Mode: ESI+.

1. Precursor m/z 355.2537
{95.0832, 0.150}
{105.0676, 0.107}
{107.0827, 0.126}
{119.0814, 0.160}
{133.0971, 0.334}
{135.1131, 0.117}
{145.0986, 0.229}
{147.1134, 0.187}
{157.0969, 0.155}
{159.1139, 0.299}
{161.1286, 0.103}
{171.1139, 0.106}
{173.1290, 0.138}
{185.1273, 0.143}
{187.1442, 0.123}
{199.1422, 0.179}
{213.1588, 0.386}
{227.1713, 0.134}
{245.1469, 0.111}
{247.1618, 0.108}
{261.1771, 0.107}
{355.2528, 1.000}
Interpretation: By mass alone: 133.0971 C5H13N2O2+, 119.0814 C4H11N2O2+. RT 306 s.

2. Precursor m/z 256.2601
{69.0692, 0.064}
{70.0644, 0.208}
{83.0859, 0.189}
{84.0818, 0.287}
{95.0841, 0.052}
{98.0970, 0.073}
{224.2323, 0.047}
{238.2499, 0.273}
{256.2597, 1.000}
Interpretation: Mass differences fit H2O to 238.2499. RT 545 s.

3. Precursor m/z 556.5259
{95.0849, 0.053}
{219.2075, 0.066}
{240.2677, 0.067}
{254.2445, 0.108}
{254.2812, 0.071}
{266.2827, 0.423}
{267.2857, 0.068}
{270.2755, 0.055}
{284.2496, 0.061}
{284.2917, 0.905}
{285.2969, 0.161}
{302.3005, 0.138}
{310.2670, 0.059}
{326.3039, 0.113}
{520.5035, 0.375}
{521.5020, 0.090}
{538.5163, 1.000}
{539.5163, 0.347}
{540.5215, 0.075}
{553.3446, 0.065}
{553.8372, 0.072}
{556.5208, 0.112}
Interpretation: Mass differences fit H2O to 538.5163, 2 H2O to 520.5035. RT 643 s.

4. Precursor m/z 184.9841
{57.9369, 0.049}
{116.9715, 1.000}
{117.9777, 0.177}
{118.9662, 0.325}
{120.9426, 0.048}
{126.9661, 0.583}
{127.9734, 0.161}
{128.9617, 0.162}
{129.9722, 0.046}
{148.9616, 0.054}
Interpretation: Likely inorganic or metal-containing ion. (p = 0.80). RT 673 s.

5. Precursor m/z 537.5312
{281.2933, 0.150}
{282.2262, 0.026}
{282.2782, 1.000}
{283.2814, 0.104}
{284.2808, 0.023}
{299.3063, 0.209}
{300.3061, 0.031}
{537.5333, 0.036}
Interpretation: Tentatively N-[2-(hexadecanoylamino)ethyl]hexadecanamide, CCCCCCCCCCCCCCCC(=O)NCCNC(=O)CCCCCCCCCCCCCCC or a related isomer (C34H68N2O2, [M+H]+). Likely class: Fatty Acyls. (p = 0.68). RT 708 s.
Ranked candidates for C34H68N2O2 [M+H]+: N-[2-(hexadecanoylamino)ethyl]hexadecanamide, CCCCCCCCCCCCCCCC(=O)NCCNC(=O)CCCCCCCCCCCCCCC (68%); none of these (32%)
Peak formulas, by exact mass: m/z 282.2782 C18H36NO+; m/z 299.3063 C18H39N2O+; m/z 537.5333 precursor

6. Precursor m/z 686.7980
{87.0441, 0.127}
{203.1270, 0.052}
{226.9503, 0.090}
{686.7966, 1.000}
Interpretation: Likely inorganic or metal-containing ion. A better scan would help confirm this. (p = 0.77). RT 717 s.

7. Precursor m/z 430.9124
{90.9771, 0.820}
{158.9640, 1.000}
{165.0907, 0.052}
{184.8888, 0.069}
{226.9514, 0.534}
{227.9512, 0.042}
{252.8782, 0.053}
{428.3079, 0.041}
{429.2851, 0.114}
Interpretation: Likely salt cluster ion: C6H6O12Na7+. (p = 0.84). RT 731 s.

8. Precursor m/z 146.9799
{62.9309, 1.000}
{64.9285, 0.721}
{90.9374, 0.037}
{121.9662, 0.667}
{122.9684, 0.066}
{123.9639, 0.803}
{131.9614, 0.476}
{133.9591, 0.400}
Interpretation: Likely inorganic or metal-containing ion. (p = 0.80). RT 733 s.

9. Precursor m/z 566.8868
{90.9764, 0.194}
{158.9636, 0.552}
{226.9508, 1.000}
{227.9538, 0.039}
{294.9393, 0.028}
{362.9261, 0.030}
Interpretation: Likely inorganic or metal-containing ion. (p = 0.80). RT 734 s.

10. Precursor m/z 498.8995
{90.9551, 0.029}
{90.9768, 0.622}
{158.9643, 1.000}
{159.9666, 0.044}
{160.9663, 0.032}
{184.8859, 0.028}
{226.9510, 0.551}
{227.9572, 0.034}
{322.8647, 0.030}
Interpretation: Likely salt cluster ion: C7H3O10F6Na6+. (p = 0.96). RT 736 s.

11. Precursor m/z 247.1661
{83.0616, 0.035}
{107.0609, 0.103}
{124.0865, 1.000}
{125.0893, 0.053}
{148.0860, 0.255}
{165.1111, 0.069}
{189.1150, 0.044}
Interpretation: Ion formula probably C12H19N6+. (p = 0.74). RT 736 s.
Peak formulas, by exact mass: m/z 107.0609 C6H7N2+; m/z 124.0865 C6H10N3+; m/z 148.0860 C8H10N3+; m/z 189.1150 C10H13N4+

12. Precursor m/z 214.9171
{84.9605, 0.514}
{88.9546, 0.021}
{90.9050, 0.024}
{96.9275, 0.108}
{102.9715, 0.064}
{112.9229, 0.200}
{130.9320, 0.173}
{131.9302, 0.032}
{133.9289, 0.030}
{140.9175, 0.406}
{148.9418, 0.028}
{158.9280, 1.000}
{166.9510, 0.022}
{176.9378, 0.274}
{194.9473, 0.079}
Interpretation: Likely inorganic or metal-containing ion. (p = 0.80). RT 740 s.

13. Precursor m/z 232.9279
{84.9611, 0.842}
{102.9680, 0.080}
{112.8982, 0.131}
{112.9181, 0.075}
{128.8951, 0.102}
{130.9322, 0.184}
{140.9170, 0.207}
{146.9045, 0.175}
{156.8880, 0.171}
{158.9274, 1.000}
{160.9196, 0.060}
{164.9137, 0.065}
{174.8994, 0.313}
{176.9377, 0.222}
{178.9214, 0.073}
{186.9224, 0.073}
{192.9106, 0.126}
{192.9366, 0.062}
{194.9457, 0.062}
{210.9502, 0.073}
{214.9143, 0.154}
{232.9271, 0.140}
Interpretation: Likely inorganic or metal-containing ion. (p = 0.80). RT 742 s.

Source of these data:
Organism or sample type: Mus musculus
Mass spectrometer: maXis
Preparation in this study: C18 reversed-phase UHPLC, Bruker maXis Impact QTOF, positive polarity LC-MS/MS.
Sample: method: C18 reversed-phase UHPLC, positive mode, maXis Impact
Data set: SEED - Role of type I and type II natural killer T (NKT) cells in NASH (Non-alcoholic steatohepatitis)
